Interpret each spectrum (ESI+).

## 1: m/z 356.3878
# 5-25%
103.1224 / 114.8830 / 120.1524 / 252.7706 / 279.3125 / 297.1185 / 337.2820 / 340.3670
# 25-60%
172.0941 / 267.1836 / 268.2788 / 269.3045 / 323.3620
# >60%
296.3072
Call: Tentative composition C23H50NO+. Some main peaks are unassigned, so the spectrum may be mixed. RT 71.6 min.

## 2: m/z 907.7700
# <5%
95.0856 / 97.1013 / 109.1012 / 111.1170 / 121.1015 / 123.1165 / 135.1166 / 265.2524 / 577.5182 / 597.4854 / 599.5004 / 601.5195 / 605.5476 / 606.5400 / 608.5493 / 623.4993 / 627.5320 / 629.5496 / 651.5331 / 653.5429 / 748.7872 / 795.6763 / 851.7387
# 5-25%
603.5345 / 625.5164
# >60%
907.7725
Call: Likely formula C59H102O6 ([M+H]+, ion C59H103O6+). Likely class: Glycerolipids. RT 71.6 min.

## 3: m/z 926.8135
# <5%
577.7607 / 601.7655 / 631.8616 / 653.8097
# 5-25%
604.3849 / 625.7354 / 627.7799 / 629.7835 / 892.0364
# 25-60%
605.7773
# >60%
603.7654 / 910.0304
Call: Tentative composition C59H108NO6+. This scan alone may not settle the call. RT 71.5 min.

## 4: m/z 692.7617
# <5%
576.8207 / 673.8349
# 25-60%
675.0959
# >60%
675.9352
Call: Likely inorganic or metal-containing ion. This scan alone may not settle the call. RT 71.4 min.

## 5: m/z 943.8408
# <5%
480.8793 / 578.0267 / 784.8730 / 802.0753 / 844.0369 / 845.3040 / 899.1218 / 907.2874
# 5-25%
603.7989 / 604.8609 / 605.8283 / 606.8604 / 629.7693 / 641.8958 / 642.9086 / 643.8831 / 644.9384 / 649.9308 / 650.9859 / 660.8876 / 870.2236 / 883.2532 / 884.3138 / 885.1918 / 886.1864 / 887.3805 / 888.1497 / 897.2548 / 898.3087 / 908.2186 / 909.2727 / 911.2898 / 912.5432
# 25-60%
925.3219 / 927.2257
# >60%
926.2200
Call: Tentative composition C59H111N2O6+. This ion alone may not settle the call. Some main peaks are unassigned, so the spectrum may be mixed. RT 71.5 min.

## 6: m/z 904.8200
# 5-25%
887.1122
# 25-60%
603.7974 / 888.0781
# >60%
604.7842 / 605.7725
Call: Tentative composition C57H108NO6+. What was isolated is the M+2 isotope of that ion. RT 71.4 min.

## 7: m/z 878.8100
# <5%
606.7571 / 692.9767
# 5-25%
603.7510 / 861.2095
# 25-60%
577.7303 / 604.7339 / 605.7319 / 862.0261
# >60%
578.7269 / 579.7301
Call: Tentative composition C55H106NO6+. What was isolated is the M+2 isotope of that ion. RT 71.4 min.

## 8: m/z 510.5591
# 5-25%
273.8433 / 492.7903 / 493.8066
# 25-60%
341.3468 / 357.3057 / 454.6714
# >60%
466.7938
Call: The ion is C34H72NO+. This scan alone may not settle the call. RT 71.5 min.

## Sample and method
Organism: Homo sapiens
Acquired on: LTQ Orbitrap Velos
Preparation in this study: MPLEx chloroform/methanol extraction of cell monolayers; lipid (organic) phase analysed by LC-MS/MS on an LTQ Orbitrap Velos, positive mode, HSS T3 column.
Time: 24 h
Material: primary human airway epithelial cells
Method: lipidomics LC-MS/MS positive mode, HSS T3 column, LTQ Orbitrap Velos
Treatment: icMERS-CoV infection
Study: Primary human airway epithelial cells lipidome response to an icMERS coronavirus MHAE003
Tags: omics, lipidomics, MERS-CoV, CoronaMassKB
